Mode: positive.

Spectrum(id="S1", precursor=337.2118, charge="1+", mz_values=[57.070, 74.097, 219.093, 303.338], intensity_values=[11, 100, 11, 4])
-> Ion C18H29N2O4+, likely [M+H]+ of C18H28N2O4; structure open. Estimated probability 0.90. Eluted at 187 s.
Peak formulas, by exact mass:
  57.070 C4H9+
  74.097 C4H12N+

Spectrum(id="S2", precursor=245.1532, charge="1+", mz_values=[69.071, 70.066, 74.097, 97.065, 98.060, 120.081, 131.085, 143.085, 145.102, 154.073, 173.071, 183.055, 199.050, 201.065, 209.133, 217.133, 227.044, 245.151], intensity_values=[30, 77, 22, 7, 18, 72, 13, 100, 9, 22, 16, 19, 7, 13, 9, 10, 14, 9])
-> Small ions: 143.085 C11H11+, 131.085 C10H11+, 97.065 C6H9O+, 74.097 C4H12N+, 70.066 C4H8N+. No formula scored well. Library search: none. Eluted at 105 s.

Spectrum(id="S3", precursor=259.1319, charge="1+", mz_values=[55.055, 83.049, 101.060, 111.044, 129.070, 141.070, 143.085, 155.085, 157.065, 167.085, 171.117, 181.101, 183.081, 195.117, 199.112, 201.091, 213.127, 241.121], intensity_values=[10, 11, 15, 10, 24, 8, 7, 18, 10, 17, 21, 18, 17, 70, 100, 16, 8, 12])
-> Ion C16H19O3+, likely [M+H]+ of C16H18O3; structure open. Estimated probability 0.70. Eluted at 203 s.
Peak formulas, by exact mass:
  55.055 C4H7+
  83.049 C5H7O+ (C11H12O2 lost)
  101.060 C5H9O2+ (C11H10O lost)
  111.044 C6H7O2+ (C10H12O lost)
  129.070 C10H9+ (C6H10O3 lost)
  141.070 C11H9+ (C5H10O3 lost)
  143.085 C11H11+ (C5H8O3 lost)
  155.085 C12H11+ (C4H8O3 lost)
  157.065 C11H9O+ (C5H10O2 lost)
  167.085 C13H11+ (C3H8O3 lost)
  171.117 C13H15+ (C3H4O3 lost)
  181.101 C14H13+ (C2H6O3 lost)
  183.081 C13H11O+ (C3H8O2 lost)
  195.117 C15H15+ (CH2O2 + H2O lost)
  199.112 C14H15O+ (C2H4O2 lost)
  201.091 C13H13O2+ (C3H6O lost)
  213.127 C15H17O+ (CH2O2 lost)

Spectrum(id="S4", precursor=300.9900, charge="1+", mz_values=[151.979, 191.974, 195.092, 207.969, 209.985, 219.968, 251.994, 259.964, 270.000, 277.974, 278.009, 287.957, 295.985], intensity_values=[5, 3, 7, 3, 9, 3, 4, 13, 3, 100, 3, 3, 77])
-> Reads as inorganic or metal-containing ion. Estimated probability 0.65. Eluted at 191 s.

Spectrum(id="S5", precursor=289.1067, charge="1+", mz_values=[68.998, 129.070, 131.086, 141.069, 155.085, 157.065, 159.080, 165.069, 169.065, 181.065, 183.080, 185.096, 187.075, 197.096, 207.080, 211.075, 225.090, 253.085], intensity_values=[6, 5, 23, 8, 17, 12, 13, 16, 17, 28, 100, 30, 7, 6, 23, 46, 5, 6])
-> Ion C16H17O5+, likely [M+H]+ of C16H16O5; structure open. Estimated probability 0.83. Eluted at 226 s.
Peak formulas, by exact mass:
  68.998 C3HO2+
  129.070 C10H9+ (C6H8O5 lost)
  131.086 C10H11+ (C6H6O5 lost)
  141.069 C11H9+ (C5H8O5 lost)
  155.085 C12H11+ (C4H6O5 lost)
  157.065 C11H9O+ (C5H8O4 lost)
  159.080 C11H11O+ (C5H6O4 lost)
  165.069 C13H9+ (C3H8O5 lost)
  169.065 C12H9O+ (C4H8O4 lost)
  181.065 C13H9O+ (C3H8O4 lost)
  183.080 C13H11O+ (C3H6O4 lost)
  185.096 C13H13O+ (C3H4O4 lost)
  187.075 C12H11O2+ (C4H6O3 lost)
  197.096 C14H13O+ (C2H4O4 lost)
  207.080 C15H11O+ (CH6O4 lost)
  211.075 C14H11O2+ (C2H6O3 lost)

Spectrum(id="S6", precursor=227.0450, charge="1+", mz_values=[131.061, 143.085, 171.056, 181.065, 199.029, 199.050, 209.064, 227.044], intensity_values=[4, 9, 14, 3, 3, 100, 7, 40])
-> Ion C12H7N2O3+, likely [M+H]+ of C12H6N2O3; structure open. Estimated probability 0.83. Eluted at 109 s.
Peak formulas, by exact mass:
  171.056 C10H7N2O+ (C2O2 lost)
  199.050 C11H7N2O2+ (CO lost)
  227.044 C12H7N2O3+ precursor

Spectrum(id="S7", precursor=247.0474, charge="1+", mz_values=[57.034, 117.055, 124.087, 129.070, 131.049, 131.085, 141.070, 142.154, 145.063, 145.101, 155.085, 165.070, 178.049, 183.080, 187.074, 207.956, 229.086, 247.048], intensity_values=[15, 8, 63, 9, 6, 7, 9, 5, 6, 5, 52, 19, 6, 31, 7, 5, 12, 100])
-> Ion formula probably C13H8N2NaO2+. This ion alone may not settle the call. Eluted at 218 s.

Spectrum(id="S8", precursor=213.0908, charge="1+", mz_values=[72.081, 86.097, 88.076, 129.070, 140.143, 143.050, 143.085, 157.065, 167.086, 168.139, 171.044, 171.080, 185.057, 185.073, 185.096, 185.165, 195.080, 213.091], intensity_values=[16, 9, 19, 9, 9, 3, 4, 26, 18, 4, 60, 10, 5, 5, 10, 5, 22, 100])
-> Mass differences fit H2O to 195.080, C2H2O to 171.080, C3H6 to 171.044, CH2O2 to 167.086. Small ions: 143.085 C11H11+, 129.070 C10H9+, 88.076 C4H10NO+, 86.097 C5H12N+, 72.081 C4H10N+. No formula scored well. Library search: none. Eluted at 148 s.

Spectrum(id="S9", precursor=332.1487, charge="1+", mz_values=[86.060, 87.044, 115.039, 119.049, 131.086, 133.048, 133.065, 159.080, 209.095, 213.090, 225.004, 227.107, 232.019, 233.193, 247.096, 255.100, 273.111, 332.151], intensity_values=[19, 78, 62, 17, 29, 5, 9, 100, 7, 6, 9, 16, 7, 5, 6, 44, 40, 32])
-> Ion C18H22NO5+, likely [M+H]+ of C18H21NO5; structure open. Estimated probability 0.72. Eluted at 200 s.
Peak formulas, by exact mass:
  86.060 C4H8NO+
  87.044 C4H7O2+
  115.039 C5H7O3+
  119.049 C8H7O+
  131.086 C10H11+
  133.065 C9H9O+ (C9H13NO4 lost)
  159.080 C11H11O+ (C7H11NO4 lost)
  209.095 C15H13O+ (C3H9NO4 lost)
  213.090 C14H13O2+ (C4H9NO3 lost)
  227.107 C15H15O2+ (C3H7NO3 lost)
  247.096 C14H15O4+ (C4H7NO lost)
  273.111 C16H17O4+ (C2H5NO lost)
  332.151 C18H22NO5+ precursor

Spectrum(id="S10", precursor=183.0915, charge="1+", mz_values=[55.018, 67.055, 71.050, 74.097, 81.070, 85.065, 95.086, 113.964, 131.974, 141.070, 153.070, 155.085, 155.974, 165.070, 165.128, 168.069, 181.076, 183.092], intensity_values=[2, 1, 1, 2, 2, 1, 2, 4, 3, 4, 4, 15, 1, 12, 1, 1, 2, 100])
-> Ion C12H11N2+, likely [M+H]+ of C12H10N2; structure open. Eluted at 186 s.

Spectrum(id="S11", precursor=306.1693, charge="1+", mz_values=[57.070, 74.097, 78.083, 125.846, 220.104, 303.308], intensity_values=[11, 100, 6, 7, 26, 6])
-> Ion formula probably C17H24NO4+. Estimated probability 0.73. Eluted at 123 s.
Peak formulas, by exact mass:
  57.070 C4H9+
  74.097 C4H12N+

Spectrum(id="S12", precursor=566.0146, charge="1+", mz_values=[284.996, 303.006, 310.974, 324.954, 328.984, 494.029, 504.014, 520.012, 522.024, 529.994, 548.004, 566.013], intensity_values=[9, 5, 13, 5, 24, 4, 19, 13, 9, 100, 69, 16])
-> Mass differences fit H2O to 548.004, 2 H2O to 529.994. No formula scored well. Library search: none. Eluted at 173 s.

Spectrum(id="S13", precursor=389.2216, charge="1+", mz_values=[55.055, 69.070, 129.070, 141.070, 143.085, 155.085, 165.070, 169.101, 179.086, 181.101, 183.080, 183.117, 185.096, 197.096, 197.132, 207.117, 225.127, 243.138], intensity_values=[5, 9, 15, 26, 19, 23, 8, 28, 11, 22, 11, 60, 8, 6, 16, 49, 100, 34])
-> Small ions: 143.085 C11H11+, 141.070 C11H9+, 129.070 C10H9+. Candidate ion formulas, none certain: C25H29N2O2+ (score 0.47, explains 73%). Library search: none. Eluted at 215 s.

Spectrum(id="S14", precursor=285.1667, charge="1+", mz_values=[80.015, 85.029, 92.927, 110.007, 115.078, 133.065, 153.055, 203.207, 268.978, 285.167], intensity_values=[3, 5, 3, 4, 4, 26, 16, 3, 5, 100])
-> Small ions: 85.029 C4H5O2+. Candidate ion formulas, none certain: C13H26NaO5+ (score 0.09, explains 50%). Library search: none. Eluted at 218 s.

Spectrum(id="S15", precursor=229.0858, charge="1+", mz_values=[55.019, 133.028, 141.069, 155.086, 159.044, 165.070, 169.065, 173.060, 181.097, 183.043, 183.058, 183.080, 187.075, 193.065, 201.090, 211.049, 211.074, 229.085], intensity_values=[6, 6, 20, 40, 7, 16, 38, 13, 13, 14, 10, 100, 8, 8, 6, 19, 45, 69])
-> Ion C14H13O3+, likely [M+H]+ of C14H12O3; structure open. Estimated probability 0.73. Eluted at 154 s.
Ranked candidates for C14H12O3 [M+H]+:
  O=C1c2ccccc2C(=O)C23CCCCC12O3: 0.16
  none of these: 0.84
Peak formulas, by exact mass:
  55.019 C3H3O+ (C11H10O2 lost)
  133.028 C8H5O2+ (C6H8O lost)
  141.069 C11H9+ (C3H4O3 lost)
  155.086 C12H11+ (C2H2O3 lost)
  159.044 C10H7O2+ (C4H6O lost)
  165.070 C13H9+ (CH2O2 + H2O lost)
  169.065 C12H9O+ (C2H4O2 lost)
  173.060 C11H9O2+ (C3H4O lost)
  183.080 C13H11O+ (CH2O2 lost)
  187.075 C12H11O2+ (C2H2O lost)
  193.065 C14H9O+ (2 H2O lost)
  229.085 C14H13O3+ precursor

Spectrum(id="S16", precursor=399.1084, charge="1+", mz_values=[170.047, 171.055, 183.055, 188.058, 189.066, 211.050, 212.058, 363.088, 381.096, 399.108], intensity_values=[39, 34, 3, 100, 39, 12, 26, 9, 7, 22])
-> Candidate ion formulas, none certain: C22H15N4O4+ (score 0.86, explains 78%). Top candidate: [M+H]+ of C22H14N4O4. Assuming C22H15N4O4+: fragments: 211.050 C12H7N2O2+, 189.066 C10H9N2O2+, 171.055 C10H7N2O+. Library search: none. Eluted at 197 s.

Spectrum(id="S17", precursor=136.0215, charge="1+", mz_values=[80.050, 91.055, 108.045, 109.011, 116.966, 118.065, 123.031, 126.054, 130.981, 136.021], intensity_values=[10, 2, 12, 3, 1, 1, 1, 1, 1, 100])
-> Ion formula probably C7H6NS+. The call may need more than this one scan. Eluted at 35 s.

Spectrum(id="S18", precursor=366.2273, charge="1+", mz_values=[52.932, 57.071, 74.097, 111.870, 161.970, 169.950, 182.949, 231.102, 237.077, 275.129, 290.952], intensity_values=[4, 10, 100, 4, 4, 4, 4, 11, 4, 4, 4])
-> Ion formula probably C20H32NO5+. Estimated probability 0.88. Eluted at 167 s.
Peak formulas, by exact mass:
  57.071 C4H9+
  74.097 C4H12N+

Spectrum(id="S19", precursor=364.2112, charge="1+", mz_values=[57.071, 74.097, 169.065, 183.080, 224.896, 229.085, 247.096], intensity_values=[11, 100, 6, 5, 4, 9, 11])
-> Ion formula probably C20H30NO5+. Estimated probability 0.52. Eluted at 191 s.
Peak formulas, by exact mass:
  57.071 C4H9+
  74.097 C4H12N+
  169.065 C12H9O+ (C8H21NO4 lost)
  183.080 C13H11O+ (C7H19NO4 lost)
  247.096 C14H15O4+ (C6H15NO lost)

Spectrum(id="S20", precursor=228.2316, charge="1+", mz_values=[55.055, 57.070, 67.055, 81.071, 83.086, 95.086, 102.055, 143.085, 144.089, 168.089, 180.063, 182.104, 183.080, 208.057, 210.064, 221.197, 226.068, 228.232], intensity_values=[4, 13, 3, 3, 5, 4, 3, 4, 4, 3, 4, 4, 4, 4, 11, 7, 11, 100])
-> Ion formula probably C14H30NO+. This scan alone may not settle the call. Eluted at 222 s.

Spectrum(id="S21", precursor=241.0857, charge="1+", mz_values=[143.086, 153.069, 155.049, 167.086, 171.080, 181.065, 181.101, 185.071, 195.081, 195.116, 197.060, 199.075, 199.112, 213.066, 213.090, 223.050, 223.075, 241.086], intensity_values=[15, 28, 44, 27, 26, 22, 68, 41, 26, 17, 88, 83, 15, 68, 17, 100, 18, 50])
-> Ion formula C15H13O3+; adduct and structure open. Estimated probability 0.99. Eluted at 144 s.
Ranked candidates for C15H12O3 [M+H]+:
  Chrysophanol-9-anthrone, Cc1cc(O)c2c(c1)Cc1cccc(O)c1C2=O: 0.10
  Flavidin, Oc1cc2c3c(c1)COc1cc(O)cc(c1-3)CC2: 0.09
  7-hydroxy-4-phenyl-5,6-dihydrochromen-2-one, O=c1cc(-c2ccccc2)c2c(o1)C=C(O)CC2: 0.04
  none of these: 0.77
Peak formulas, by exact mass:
  143.086 C11H11+ (C4H2O3 lost)
  153.069 C12H9+ (C3H4O3 lost)
  155.049 C11H7O+ (C4H6O2 lost)
  167.086 C13H11+ (C2H2O3 lost)
  171.080 C12H11O+ (C3H2O2 lost)
  181.065 C13H9O+ (C2H4O2 lost)
  195.081 C14H11O+ (CH2O2 lost)
  197.060 C13H9O2+ (C2H4O lost)
  199.075 C13H11O2+ (C2H2O lost)
  213.090 C14H13O2+ (CO lost)
  223.075 C15H11O2+ (H2O lost)
  241.086 C15H13O3+ precursor

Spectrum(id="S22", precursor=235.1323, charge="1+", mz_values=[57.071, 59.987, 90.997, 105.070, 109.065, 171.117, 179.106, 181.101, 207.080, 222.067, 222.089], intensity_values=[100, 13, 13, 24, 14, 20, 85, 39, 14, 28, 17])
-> Ion formula probably C14H19O3+. Estimated probability 0.82. Eluted at 211 s.
Peak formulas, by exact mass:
  57.071 C4H9+ (C10H10O3 lost)
  105.070 C8H9+ (C6H10O3 lost)
  109.065 C7H9O+ (C7H10O2 lost)
  171.117 C13H15+ (CH2O2 + H2O lost)
  179.106 C11H15O2+ (C3H4O lost)
  181.101 C14H13+ (3 H2O lost)

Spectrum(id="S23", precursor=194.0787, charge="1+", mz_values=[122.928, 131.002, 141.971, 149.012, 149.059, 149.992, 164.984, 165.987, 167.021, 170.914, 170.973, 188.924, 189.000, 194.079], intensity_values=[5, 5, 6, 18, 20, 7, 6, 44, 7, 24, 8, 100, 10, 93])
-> Ion formula probably C8H13NNaO3+. This ion alone may not settle the call. Much of the strong signal is not assigned to this ion. Eluted at 20 s.

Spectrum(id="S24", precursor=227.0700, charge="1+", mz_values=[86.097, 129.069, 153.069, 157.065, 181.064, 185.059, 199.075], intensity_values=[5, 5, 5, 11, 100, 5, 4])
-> Ion C14H11O3+, likely [M+H]+ of C14H10O3; structure open. Estimated probability 0.82. Eluted at 181 s.
Ranked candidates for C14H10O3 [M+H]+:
  Dithranol, O=C1c2c(O)cccc2Cc2cccc(O)c21: 0.22
  2,4,5-phenanthrenetriol, Oc1cc(O)c2c(ccc3cccc(O)c32)c1: 0.14
  none of these: 0.64
Peak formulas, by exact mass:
  129.069 C10H9+ (C4H2O3 lost)
  153.069 C12H9+ (C2H2O3 lost)
  157.065 C11H9O+ (C3H2O2 lost)
  181.064 C13H9O+ (CH2O2 lost)
  185.059 C12H9O2+ (C2H2O lost)

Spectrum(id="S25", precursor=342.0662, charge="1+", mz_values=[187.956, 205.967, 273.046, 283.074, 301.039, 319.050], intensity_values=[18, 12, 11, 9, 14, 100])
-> Reads as metal adduct ion. Estimated probability 0.69. Eluted at 105 s.

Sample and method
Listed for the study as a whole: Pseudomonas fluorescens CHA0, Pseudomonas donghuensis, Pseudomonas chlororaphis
MS platform: Q Exactive HF
Preparation in this study: Dichloromethane extraction of bacterial cultures; Q Exactive HF LC-MS/MS.
Extract: dichloromethane
Data set: Soil Pseudomonas - GAC signal identification
Repository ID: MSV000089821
